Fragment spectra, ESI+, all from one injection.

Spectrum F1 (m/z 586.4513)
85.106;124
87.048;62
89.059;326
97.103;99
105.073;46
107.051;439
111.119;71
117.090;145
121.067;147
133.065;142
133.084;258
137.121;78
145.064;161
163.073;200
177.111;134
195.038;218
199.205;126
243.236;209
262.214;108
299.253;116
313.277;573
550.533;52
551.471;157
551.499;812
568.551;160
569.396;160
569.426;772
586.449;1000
Best ion formula, uncertain: C29H64NO10+. tR 719 s.

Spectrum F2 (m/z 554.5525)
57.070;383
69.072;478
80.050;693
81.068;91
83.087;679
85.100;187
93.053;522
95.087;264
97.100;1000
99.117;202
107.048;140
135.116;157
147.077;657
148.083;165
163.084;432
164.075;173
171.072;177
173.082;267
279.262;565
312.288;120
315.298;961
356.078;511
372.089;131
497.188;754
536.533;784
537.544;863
Best ion formula, uncertain: C35H72NO3+. A better scan would help confirm this. tR 719 s.

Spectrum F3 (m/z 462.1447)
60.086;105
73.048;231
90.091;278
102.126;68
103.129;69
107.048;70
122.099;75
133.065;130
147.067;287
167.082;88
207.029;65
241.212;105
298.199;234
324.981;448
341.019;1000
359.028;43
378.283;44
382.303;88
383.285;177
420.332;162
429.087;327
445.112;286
Likely siloxane background ion. (p = 0.95). tR 721 s.

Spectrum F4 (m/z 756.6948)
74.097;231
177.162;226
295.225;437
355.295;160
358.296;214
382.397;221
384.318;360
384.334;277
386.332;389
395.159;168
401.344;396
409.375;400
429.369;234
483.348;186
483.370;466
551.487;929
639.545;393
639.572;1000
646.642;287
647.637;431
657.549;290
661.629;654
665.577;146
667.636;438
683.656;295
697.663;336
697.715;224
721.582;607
By mass alone: 74.097 C4H12N+. tR 714 s.

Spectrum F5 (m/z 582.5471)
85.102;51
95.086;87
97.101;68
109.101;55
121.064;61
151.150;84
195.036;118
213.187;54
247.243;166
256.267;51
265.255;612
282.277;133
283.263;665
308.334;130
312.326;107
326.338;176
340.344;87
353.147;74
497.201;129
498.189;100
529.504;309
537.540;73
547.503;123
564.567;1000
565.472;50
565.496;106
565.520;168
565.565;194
Best ion formula, uncertain: C36H72NO4+. (p = 0.81). tR 730 s.
Peaks:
- 85.102: C6H13+
- 95.086: C7H11+
- 97.101: C7H13+
- 109.101: C8H13+
- 121.064: C8H9O+
- 151.150: C11H19+
- 247.243: C18H31+
- 265.255: C18H33O+
- 282.277: C18H36NO+
- 283.263: C18H35O2+
- 308.334: C21H42N+
- 312.326: C20H42NO+
- 565.520: C36H69O4+ (loss of NH3)

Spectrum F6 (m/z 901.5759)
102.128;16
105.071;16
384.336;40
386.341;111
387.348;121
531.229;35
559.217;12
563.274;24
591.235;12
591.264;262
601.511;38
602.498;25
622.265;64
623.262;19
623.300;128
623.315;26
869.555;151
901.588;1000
Mass differences fit CH4O to 869.555. By mass alone: 105.071 C8H9+, 102.128 C6H16N+. tR 725 s.

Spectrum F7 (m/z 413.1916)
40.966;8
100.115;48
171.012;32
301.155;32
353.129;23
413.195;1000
Best ion formula, uncertain: C22H30NaO6+. A better scan would help confirm this. tR 722 s.

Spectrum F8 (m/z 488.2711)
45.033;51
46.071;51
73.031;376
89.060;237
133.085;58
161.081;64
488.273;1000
Best ion formula, uncertain: C20H42NO12+. The call may need more than this one scan. tR 714 s.

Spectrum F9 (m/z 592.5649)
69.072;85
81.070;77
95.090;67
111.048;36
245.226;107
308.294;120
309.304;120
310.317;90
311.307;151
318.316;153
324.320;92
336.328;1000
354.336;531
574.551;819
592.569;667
Likely formula C38H73NO3 ([M+H]+, ion C38H74NO3+). (p = 0.86). tR 720 s.
Peaks:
- 81.070: C6H9+
- 245.226: C18H29+
- 308.294: C20H38NO+
- 318.316: C22H40N+
- 336.328: C22H42NO+
- 354.336: C22H44NO2+
- 592.569: precursor

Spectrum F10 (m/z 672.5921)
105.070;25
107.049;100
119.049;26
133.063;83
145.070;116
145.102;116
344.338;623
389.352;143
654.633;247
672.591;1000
Best ion formula, uncertain: C43H78NO4+. A better scan would help confirm this. tR 720 s.

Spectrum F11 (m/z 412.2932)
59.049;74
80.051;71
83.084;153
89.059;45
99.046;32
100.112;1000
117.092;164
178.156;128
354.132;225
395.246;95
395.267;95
By mass alone: 100.112 C6H14N+, 80.051 C5H6N+, 59.049 C3H7O+. Candidate ion formulas, none certain: C23H39N3NaO2+ (59% of fragment height). tR 711 s.

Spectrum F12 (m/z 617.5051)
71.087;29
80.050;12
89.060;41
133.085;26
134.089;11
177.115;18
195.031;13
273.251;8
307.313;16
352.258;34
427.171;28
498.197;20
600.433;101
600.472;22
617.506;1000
By mass alone: 89.060 C4H9O2+, 80.050 C5H6N+, 71.087 C5H11+. Often a marker: 89.060 (polyethylene glycol unit); isomers are possible. tR 716 s.

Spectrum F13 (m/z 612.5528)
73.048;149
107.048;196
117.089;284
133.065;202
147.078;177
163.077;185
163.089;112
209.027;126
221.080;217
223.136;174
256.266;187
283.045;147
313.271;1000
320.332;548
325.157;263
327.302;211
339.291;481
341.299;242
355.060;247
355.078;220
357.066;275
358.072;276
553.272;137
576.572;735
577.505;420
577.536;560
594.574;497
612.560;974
Best ion formula, uncertain: C37H74NO5+. tR 724 s.

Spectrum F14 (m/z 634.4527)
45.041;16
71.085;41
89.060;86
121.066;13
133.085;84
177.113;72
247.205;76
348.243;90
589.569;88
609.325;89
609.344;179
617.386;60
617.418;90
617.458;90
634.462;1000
By mass alone: 89.060 C4H9O2+, 71.085 C5H11+. Often a marker: 89.060 (polyethylene glycol unit); isomers are possible. tR 722 s.

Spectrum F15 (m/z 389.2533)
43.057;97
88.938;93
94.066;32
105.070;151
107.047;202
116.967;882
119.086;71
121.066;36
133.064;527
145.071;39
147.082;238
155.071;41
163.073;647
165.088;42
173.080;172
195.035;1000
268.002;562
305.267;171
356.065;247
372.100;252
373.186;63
By mass alone: 119.086 C9H11+, 105.070 C8H9+. tR 709 s.

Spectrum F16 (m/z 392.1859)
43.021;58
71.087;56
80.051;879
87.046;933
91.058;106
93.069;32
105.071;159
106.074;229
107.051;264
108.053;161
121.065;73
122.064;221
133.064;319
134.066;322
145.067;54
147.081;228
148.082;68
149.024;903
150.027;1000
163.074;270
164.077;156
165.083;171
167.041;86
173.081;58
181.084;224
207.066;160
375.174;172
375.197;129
By mass alone: 105.071 C8H9+, 71.087 C5H11+. tR 718 s.

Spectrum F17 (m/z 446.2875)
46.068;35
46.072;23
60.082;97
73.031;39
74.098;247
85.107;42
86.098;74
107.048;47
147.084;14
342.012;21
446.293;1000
By mass alone: 86.098 C5H12N+, 74.098 C4H12N+. Often a marker: 86.098 (leucine or isoleucine immonium); isomers are possible. tR 714 s.

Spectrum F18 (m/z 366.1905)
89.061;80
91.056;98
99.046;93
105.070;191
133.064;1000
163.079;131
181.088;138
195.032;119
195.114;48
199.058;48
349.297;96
Best ion formula, uncertain: C19H28NO6+. (p = 0.54). tR 721 s.
Chance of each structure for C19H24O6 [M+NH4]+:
- OC(COCOCC(O)COc1ccccc1)COc1ccccc1: 0.22
- Bisphenol F Bis(2,3-dihydroxypropyl) Ether, OCC(O)COc1ccc(Cc2ccc(OCC(O)CO)cc2)cc1: 0.08
- something else: 0.70
Peaks:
- 89.061: C4H9O2+
- 105.070: C8H9+
- 133.064: C9H9O+

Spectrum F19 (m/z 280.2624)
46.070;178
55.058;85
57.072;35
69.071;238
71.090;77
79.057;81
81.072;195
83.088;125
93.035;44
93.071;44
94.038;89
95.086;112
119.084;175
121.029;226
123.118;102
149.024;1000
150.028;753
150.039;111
By mass alone: 123.118 C9H15+, 95.086 C7H11+, 69.071 C5H9+. tR 712 s.

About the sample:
Source given for the study: unidentified soil organisms
MS platform: TripleTOF 5600
Method: positive mode, TripleTOF 5600
Material: soil
Data set: Nitrogen deposition soil samples
Tags: untargeted soil metabolomics
MassIVE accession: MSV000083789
